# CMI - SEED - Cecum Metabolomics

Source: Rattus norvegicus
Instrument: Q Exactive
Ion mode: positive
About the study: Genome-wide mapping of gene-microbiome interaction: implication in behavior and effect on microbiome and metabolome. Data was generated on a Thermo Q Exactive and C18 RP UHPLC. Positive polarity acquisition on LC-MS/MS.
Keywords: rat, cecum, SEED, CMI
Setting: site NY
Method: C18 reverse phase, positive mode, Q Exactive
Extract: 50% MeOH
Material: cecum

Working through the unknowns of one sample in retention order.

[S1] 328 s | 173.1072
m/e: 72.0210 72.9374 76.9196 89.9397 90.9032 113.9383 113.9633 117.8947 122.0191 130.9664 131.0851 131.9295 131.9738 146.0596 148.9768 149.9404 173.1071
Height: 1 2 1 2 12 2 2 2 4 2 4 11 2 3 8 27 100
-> Likely inorganic or metal-containing ion. (p = 0.80)

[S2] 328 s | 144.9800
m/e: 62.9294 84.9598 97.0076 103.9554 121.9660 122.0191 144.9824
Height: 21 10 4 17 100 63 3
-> Likely inorganic or metal-containing ion. (p = 0.80)

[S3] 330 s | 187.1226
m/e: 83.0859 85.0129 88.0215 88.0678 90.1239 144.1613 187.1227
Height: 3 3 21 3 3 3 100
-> The ion is C12H15N2+. This scan alone may not settle the call.

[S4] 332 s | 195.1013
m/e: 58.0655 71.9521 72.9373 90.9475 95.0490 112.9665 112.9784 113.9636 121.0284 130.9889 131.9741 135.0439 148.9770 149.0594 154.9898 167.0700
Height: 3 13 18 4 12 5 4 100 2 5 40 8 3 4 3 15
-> Likely formula C11H14O3 ([M+H]+, ion C11H15O3+). Much of the strong signal is not assigned to this ion.

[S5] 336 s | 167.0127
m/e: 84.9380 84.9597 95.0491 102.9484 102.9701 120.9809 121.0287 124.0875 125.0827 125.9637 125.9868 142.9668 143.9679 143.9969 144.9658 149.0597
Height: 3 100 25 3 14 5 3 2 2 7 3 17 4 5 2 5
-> Likely inorganic or metal-containing ion. (p = 0.80)

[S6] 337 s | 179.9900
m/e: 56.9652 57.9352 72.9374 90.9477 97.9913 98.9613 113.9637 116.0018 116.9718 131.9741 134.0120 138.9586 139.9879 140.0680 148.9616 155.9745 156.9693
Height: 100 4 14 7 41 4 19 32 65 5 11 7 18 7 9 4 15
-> Likely inorganic or metal-containing ion. (p = 0.80)

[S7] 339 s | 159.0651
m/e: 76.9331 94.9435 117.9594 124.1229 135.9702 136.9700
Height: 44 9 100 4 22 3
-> Likely inorganic or metal-containing ion. (p = 0.80)

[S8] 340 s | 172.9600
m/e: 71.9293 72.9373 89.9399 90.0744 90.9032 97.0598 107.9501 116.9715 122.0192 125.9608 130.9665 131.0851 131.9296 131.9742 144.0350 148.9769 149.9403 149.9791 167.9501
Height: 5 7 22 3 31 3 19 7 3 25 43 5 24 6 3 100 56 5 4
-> Likely inorganic or metal-containing ion. (p = 0.80)

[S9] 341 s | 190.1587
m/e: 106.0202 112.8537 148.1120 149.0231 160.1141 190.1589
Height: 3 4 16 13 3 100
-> Likely formula C13H19N ([M+H]+, ion C13H20N+).

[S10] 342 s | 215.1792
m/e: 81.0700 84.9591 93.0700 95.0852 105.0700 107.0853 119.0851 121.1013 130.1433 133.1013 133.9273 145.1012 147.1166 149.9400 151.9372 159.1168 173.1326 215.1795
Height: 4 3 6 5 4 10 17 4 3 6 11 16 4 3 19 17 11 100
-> The ion is C16H23+. (p = 1.00).
Fragment ions: 215.1795: C16H23+ (precursor); 173.1326: C13H17+; 159.1168: C12H15+; 147.1166: C11H15+; 145.1012: C11H13+; 133.1013: C10H13+; 121.1013: C9H13+; 119.0851: C9H11+; 107.0853: C8H11+; 105.0700: C8H9+; 95.0852: C7H11+; 93.0700: C7H9+; 81.0700: C6H9+

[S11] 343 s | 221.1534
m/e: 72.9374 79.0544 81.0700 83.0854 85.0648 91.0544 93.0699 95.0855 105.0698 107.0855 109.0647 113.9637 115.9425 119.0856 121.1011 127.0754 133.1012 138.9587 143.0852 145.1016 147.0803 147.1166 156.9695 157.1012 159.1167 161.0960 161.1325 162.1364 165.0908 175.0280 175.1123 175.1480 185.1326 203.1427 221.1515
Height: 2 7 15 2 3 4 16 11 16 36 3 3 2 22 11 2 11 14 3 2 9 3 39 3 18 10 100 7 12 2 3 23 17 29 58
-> Precursor loses H2O to 203.1427, 2 H2O to 185.1326, CH2O2 to 175.1480, C2H4O2 to 161.1325. Low-mass fragments fit 161.1325 C12H17+, 159.1167 C12H15+, 133.1012 C10H13+, 121.1011 C9H13+, 119.0856 C9H11+, 107.0855 C8H11+, 105.0698 C8H9+, 95.0855 C7H11+, 93.0699 C7H9+, 81.0700 C6H9+, 79.0544 C6H7+.

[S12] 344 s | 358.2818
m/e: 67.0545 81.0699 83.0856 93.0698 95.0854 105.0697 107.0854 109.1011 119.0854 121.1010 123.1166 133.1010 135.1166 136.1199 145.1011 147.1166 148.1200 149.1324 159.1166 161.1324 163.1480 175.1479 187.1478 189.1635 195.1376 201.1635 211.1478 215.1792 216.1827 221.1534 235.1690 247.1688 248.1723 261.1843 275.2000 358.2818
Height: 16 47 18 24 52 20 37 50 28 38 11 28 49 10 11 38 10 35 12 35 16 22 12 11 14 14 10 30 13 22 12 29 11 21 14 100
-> Low-mass fragments fit 163.1480 C12H19+, 161.1324 C12H17+, 149.1324 C11H17+, 147.1166 C11H15+, 145.1011 C11H13+, 135.1166 C10H15+, 133.1010 C10H13+, 123.1166 C9H15+, 121.1010 C9H13+, 119.0854 C9H11+, 109.1011 C8H13+, 107.0854 C8H11+, 105.0697 C8H9+, 95.0854 C7H11+, 93.0698 C7H9+, 83.0856 C6H11+, 81.0699 C6H9+, 67.0545 C5H7+.

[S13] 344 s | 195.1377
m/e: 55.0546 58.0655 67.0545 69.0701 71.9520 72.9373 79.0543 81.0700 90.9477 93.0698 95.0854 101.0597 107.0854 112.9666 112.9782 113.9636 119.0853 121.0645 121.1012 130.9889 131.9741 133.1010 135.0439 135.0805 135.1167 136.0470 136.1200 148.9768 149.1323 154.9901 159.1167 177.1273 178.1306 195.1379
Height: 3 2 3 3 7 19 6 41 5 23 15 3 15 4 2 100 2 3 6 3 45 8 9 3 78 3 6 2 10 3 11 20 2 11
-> Likely formula C12H18O2 ([M+H]+, ion C12H19O2+). (p = 0.96).
Fragment ions: 195.1379: C12H19O2+ (precursor); 177.1273: C12H17O+; 159.1167: C12H15+; 149.1323: C11H17+; 135.1167: C10H15+; 133.1010: C10H13+; 121.1012: C9H13+; 107.0854: C8H11+; 95.0854: C7H11+; 93.0698: C7H9+; 81.0700: C6H9+; 79.0543: C6H7+

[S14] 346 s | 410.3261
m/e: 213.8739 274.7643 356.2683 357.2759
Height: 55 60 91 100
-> Tentative composition C24H44NO4+.

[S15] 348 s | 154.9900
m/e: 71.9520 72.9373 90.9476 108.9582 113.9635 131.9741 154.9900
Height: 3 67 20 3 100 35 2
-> Likely inorganic or metal-containing ion. (p = 0.80)

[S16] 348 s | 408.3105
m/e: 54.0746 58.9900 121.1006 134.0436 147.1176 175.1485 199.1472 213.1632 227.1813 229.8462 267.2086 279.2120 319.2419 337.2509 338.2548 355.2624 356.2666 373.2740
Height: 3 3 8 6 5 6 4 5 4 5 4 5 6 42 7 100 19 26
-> [M+NH4]+ of C24H38O4; probably 7alpha-hydroxy-3-oxo-5beta-cholan-24-oate, CC(CCC(=O)O)C1CCC2C3C(O)CC4CC(=O)CCC4(C)C3CCC12C or a near isomer. (p = 0.82).
Fragment ions: 373.2740: C24H37O3+; 355.2624: C24H35O2+; 319.2419: C24H31+; 213.1632: C16H21+; 199.1472: C15H19+; 175.1485: C13H19+; 147.1176: C11H15+; 121.1006: C9H13+
Possible structures for C24H38O4 [M+NH4]+ (probability): 12alpha-hydroxy-3-oxo-5beta-cholan-24-oate, CC(CCC(=O)O)C1CCC2C3CCC4CC(=O)CCC4(C)C3CC(O)C12C: 28%; 7alpha-hydroxy-3-oxo-5beta-cholan-24-oate, CC(CCC(=O)O)C1CCC2C3C(O)CC4CC(=O)CCC4(C)C3CCC12C: 21%; CC(CCC(=O)O)C1CCC2C3CC(=O)C4CC(O)CCC4(C)C3CCC12C: 3%; other: 48%
